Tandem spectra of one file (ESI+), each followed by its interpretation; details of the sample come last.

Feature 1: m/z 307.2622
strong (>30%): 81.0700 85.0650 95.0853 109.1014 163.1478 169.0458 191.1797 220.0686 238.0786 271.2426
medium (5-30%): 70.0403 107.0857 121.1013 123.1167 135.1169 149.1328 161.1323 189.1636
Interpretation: Ion formula C20H35O2+; adduct and structure open. Estimated probability 1.00. Observed at 5.3 min.
Assigned peaks: m/z 81.0700 C6H9+; m/z 85.0650 C5H9O+; m/z 95.0853 C7H11+; m/z 107.0857 C8H11+; m/z 109.1014 C8H13+; m/z 121.1013 C9H13+; m/z 123.1167 C9H15+; m/z 135.1169 C10H15+; m/z 149.1328 C11H17+; m/z 161.1323 C12H17+; m/z 163.1478 C12H19+; m/z 189.1636 C14H21+; m/z 191.1797 C14H23+; m/z 271.2426 C20H31+ loss of 2 H2O

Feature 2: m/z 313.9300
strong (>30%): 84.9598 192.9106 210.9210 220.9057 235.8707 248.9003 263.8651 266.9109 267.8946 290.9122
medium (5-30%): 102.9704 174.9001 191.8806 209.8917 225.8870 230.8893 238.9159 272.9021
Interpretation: Likely inorganic or metal-containing ion. Estimated probability 0.80. Observed at 12.2 min.

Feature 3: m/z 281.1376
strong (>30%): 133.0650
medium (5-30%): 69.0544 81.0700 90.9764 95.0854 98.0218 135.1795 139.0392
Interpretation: C15H21O5+; most likely C15H20O5 as [M+H]+. No structure assigned. Estimated probability 0.83. Observed at 6.0 min.
Assigned peaks: m/z 81.0700 C6H9+; m/z 95.0854 C7H11+; m/z 133.0650 C9H9O+; m/z 139.0392 C7H7O3+

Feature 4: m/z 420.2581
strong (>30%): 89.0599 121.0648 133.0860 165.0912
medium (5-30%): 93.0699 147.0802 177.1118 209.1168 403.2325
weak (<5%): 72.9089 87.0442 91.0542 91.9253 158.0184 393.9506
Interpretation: Likely OCCOCCOCCOCCOCCOCCOCCOc1ccccc1 (C20H34O8, [M+NH4]+). Class: Phenol ethers. Estimated probability 0.78. Observed at 4.0 min.
Assigned peaks: m/z 89.0599 C4H9O2+ from *CCOCCO; m/z 93.0699 C7H9+; m/z 121.0648 C8H9O+ from *CCOc1ccccc1; m/z 133.0860 C6H13O3+ from *CCOCCOCCO; m/z 147.0802 C10H11O+; m/z 165.0912 C10H13O2+ from *CCOCCOc1ccccc1; m/z 177.1118 C8H17O4+ from *CCOCCOCCOCCO; m/z 209.1168 C12H17O3+ from *CCOCCOCCOc1ccccc1; m/z 403.2325 C20H35O8+ loss of NH3
Possible structures for C20H34O8 [M+NH4]+ (probability): OCCOCCOCCOCCOCCOCCOCCOc1ccccc1: 78%; something else: 22%

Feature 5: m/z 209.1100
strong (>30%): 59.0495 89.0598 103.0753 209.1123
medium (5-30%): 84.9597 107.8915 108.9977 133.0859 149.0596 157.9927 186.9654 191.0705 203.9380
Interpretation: No formula scored well. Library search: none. Observed at 1.2 min.

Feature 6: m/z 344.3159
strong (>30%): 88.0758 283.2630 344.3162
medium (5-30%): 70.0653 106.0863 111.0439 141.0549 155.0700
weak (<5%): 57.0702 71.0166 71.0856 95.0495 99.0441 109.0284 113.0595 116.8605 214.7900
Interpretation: [M+H]+ of C20H41NO3; a weak lead is N,N-bis(2-hydroxyethyl)hexadecanamide, CCCCCCCCCCCCCCCC(=O)N(CCO)CCO or something close to it. Class: Fatty Acyls. Estimated probability 0.63. Observed at 6.3 min.
Assigned peaks: m/z 70.0653 C4H8N+; m/z 88.0758 C4H10NO+; m/z 99.0441 C5H7O2+; m/z 106.0863 C4H12NO2+; m/z 111.0439 C6H7O2+; m/z 113.0595 C6H9O2+; m/z 283.2630 C18H35O2+ loss of C2H7NO; m/z 344.3162 precursor
Possible structures for C20H41NO3 [M+H]+ (probability): N,N-bis(2-hydroxyethyl)hexadecanamide, CCCCCCCCCCCCCCCC(=O)N(CCO)CCO: 63%; 2-(2-hydroxyethylamino)ethyl hexadecanoate, CCCCCCCCCCCCCCCC(=O)OCCNCCO (in silico): 4%; something else: 33%

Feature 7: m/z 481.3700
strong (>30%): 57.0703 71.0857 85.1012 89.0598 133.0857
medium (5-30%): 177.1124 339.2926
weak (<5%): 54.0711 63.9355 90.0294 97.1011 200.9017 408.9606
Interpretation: Fragments with one fitting formula: 133.0857 C6H13O3+, 89.0598 C4H9O2+, 85.1012 C6H13+, 71.0857 C5H11+, 57.0703 C4H9+. Commonly read as 133.0857 (polyethylene glycol unit), 89.0598 (polyethylene glycol unit), though other structures fit. No formula scored well. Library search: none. Observed at 6.3 min.

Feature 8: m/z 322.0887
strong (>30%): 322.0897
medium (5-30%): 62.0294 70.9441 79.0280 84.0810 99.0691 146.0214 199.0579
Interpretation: C13H17NNaO7+; most likely C13H17NO7 as [M+Na]+. No structure assigned. A better scan would help confirm this. Estimated probability 0.87. Observed at 1.9 min.
Assigned peaks: m/z 84.0810 C5H10N+; m/z 146.0214 C6H5NNaO2+; m/z 199.0579 C7H12NaO5+; m/z 322.0897 precursor
Possible structures for C13H17NO7 [M+Na]+ (probability): COC1C(O)C(O)C(O)C(O)C1OC(=O)c1cccnc1: 17%; COC1OC(COC(=O)c2ccccn2)C(O)C(O)C1O: 11%; COC1OC(COC(=O)c2cccnc2)C(O)C(O)C1O (in silico): 10%; something else: 62%

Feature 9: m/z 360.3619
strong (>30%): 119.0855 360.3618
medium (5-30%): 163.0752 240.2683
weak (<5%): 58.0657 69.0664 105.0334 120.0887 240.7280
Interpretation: [M]+ of C25H46N; a weak lead is (4-ethylphenyl)methyl-dimethyl-tetradecylazanium, CCCCCCCCCCCCCC[N+](C)(C)Cc1ccc(CC)cc1 or something close to it. Class: Benzene and substituted derivatives. Estimated probability 0.60. Observed at 7.0 min.
Assigned peaks: m/z 119.0855 C9H11+; m/z 240.2683 C16H34N+; m/z 360.3618 precursor
Possible structures for C25H46N [M]+ (probability): (4-ethylphenyl)methyl-dimethyl-tetradecylazanium, CCCCCCCCCCCCCC[N+](C)(C)Cc1ccc(CC)cc1: 60%; something else: 40%

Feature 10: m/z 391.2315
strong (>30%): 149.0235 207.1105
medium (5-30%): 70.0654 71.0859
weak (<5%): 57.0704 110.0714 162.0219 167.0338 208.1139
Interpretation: Ion formula probably C18H32N4NaO4+. Estimated probability 0.82. Observed at 0.6 min.
Assigned peaks: m/z 70.0654 C4H8N+; m/z 71.0859 C5H11+; m/z 149.0235 C8H5O3+; m/z 207.1105 C9H16N2NaO2+

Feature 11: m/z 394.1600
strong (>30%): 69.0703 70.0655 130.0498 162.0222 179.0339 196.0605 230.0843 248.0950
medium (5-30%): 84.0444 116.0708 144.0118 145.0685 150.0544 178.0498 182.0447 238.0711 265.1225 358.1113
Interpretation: Fragments with one fitting formula: 130.0498 C5H8NO3+, 116.0708 C5H10NO2+, 84.0444 C4H6NO+, 70.0655 C4H8N+, 69.0703 C5H9+. Commonly read as 70.0655 (proline immonium), though other structures fit. No formula scored well. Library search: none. Observed at 0.8 min.

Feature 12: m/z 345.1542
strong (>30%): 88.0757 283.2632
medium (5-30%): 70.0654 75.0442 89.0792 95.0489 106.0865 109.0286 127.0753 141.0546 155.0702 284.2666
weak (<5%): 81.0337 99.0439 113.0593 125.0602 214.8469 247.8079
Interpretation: Fragments with one fitting formula: 155.0702 C8H11O3+, 141.0546 C7H9O3+, 127.0753 C7H11O2+, 109.0286 C6H5O2+, 106.0865 C4H12NO2+, 95.0489 C6H7O+, 88.0757 C4H10NO+, 75.0442 C3H7O2+, 70.0654 C4H8N+. Commonly read as 70.0654 (proline immonium), though other structures fit. No formula scored well. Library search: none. Observed at 6.3 min.

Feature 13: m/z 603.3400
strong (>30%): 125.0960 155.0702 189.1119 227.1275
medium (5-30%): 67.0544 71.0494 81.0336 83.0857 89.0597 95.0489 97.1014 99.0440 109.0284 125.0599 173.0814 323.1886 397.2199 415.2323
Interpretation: Ion formula probably C30H51O12+. Another ion of the same compound would help confirm this. Estimated probability 0.70. Observed at 5.6 min.
Assigned peaks: m/z 67.0544 C5H7+; m/z 71.0494 C4H7O+; m/z 81.0336 C5H5O+; m/z 83.0857 C6H11+; m/z 89.0597 C4H9O2+; m/z 95.0489 C6H7O+; m/z 97.1014 C7H13+; m/z 99.0440 C5H7O2+; m/z 109.0284 C6H5O2+; m/z 125.0599 C7H9O2+; m/z 125.0960 C8H13O+; m/z 155.0702 C8H11O3+; m/z 173.0814 C8H13O4+; m/z 189.1119 C9H17O4+; m/z 227.1275 C12H19O4+; m/z 415.2323 C21H35O8+

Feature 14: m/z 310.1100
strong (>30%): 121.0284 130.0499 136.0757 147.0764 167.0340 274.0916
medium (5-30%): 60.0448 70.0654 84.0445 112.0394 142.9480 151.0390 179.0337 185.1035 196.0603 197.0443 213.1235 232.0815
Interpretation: Fragments with one fitting formula: 136.0757 C8H10NO+, 130.0499 C5H8NO3+, 112.0394 C5H6NO2+, 84.0445 C4H6NO+, 70.0654 C4H8N+, 60.0448 C2H6NO+. Commonly read as 136.0757 (tyrosine immonium), 84.0445 (glutamate or glutamine fragment), though other structures fit. No formula scored well. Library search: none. Observed at 0.3 min.

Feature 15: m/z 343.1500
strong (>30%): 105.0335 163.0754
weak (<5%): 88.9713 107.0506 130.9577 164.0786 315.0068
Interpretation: Ranked ion formulas (unconfirmed): C15H23N2O7+ (score 0.50, explains 74%). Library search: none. Observed at 6.5 min.

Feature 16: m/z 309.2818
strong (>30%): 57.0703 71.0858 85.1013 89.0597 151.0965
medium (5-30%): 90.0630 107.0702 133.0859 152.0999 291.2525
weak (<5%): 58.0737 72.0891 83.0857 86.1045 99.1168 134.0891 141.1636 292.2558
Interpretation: Fragments with one fitting formula: 107.0702 C4H11O3+, 89.0597 C4H9O2+, 85.1013 C6H13+, 71.0858 C5H11+, 57.0703 C4H9+. Commonly read as 89.0597 (polyethylene glycol unit), though other structures fit. No formula scored well. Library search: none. Observed at 6.1 min.

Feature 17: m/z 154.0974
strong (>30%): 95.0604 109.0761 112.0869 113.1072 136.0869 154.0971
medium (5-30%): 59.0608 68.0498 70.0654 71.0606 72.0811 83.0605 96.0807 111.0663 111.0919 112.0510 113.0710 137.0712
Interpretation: [M+H]+ of C7H11N3O; best candidate, uncertain: N-Acetylhistamine, CC(=O)NCCc1c[nH]cn1. Estimated probability 0.58. Observed at 11.8 min.
Assigned peaks: m/z 59.0608 C2H7N2+ loss of C5H5NO; m/z 68.0498 C4H6N+ loss of C3H6N2O; m/z 70.0654 C4H8N+ loss of C3H4N2O; m/z 71.0606 C3H7N2+ loss of C4H5NO; m/z 72.0811 C4H10N+ loss of C3H2N2O; m/z 83.0605 C4H7N2+ loss of C3H5NO; m/z 95.0604 C5H7N2+ loss of C2H5NO; m/z 96.0807 C6H10N+ loss of CH2N2O; m/z 109.0761 C6H9N2+ loss of CH3NO; m/z 111.0919 C6H11N2+ loss of HNCO; m/z 112.0510 C4H6N3O+ loss of C3H6; m/z 112.0869 C5H10N3+ loss of C2H2O; m/z 113.0710 C5H9N2O+ loss of C2H3N; m/z 136.0869 C7H10N3+ loss of H2O; m/z 137.0712 C7H9N2O+ loss of NH3; m/z 154.0971 precursor
Possible structures for C7H11N3O [M+H]+ (probability): N-Acetylhistamine, CC(=O)NCCc1c[nH]cn1: 58%; something else: 42%

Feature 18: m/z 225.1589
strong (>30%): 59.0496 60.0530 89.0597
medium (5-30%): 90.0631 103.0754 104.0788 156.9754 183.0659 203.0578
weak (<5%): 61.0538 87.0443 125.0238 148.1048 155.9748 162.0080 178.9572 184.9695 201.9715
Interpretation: Fragments with one fitting formula: 103.0754 C5H11O2+, 89.0597 C4H9O2+, 59.0496 C3H7O+. Commonly read as 89.0597 (polyethylene glycol unit), though other structures fit. No formula scored well. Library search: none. Observed at 1.8 min.

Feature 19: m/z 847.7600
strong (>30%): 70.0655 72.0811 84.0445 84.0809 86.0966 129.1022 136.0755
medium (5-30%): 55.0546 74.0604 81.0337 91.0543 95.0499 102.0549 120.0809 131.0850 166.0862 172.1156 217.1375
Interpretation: Fragments with one fitting formula: 136.0755 C8H10NO+, 131.0850 C10H11+, 129.1022 C6H13N2O+, 120.0809 C8H10N+, 102.0549 C4H8NO2+, 95.0499 C6H7O+, 91.0543 C7H7+, 86.0966 C5H12N+, 84.0809 C5H10N+, 84.0445 C4H6NO+, 81.0337 C5H5O+, 74.0604 C3H8NO+, 72.0811 C4H10N+, 70.0655 C4H8N+, 55.0546 C4H7+. Commonly read as 136.0755 (tyrosine immonium), 120.0809 (phenylalanine immonium), 86.0966 (leucine or isoleucine immonium), though other structures fit. No formula scored well. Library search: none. Observed at 4.5 min.

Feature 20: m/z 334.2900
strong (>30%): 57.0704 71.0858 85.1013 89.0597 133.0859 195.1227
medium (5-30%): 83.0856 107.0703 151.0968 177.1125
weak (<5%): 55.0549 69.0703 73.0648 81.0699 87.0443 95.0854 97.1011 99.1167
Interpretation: Fragments with one fitting formula: 133.0859 C6H13O3+, 107.0703 C4H11O3+, 89.0597 C4H9O2+, 85.1013 C6H13+, 83.0856 C6H11+, 71.0858 C5H11+, 57.0704 C4H9+. Commonly read as 133.0859 (polyethylene glycol unit), 89.0597 (polyethylene glycol unit), though other structures fit. No formula scored well. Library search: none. Observed at 5.9 min.

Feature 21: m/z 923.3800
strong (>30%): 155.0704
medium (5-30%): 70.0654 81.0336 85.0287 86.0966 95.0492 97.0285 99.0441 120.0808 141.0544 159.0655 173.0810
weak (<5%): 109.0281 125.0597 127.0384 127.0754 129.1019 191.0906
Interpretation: Fragments with one fitting formula: 173.0810 C8H13O4+, 155.0704 C8H11O3+, 120.0808 C8H10N+, 99.0441 C5H7O2+, 97.0285 C5H5O2+, 95.0492 C6H7O+, 86.0966 C5H12N+, 85.0287 C4H5O2+, 81.0336 C5H5O+, 70.0654 C4H8N+. Commonly read as 70.0654 (proline immonium), though other structures fit. No formula scored well. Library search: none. Observed at 4.7 min.

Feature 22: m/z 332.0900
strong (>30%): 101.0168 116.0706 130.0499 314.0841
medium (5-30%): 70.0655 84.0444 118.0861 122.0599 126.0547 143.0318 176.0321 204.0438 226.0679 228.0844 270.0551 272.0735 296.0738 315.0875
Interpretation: Fragments with one fitting formula: 130.0499 C5H8NO3+, 126.0547 C6H8NO2+, 122.0599 C7H8NO+, 118.0861 C5H12NO2+, 116.0706 C5H10NO2+, 84.0444 C4H6NO+, 70.0655 C4H8N+. Commonly read as 84.0444 (glutamate or glutamine fragment), though other structures fit. No formula scored well. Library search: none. Observed at 0.3 min.

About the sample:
Organism: Homo sapiens
MS platform: Q Exactive
Preparation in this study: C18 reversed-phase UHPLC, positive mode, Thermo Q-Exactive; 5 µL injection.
This injection: time: 16:00; method: C18 reversed-phase, positive mode, Q Exactive
Data set: SEED - - part 1 Jan 2018
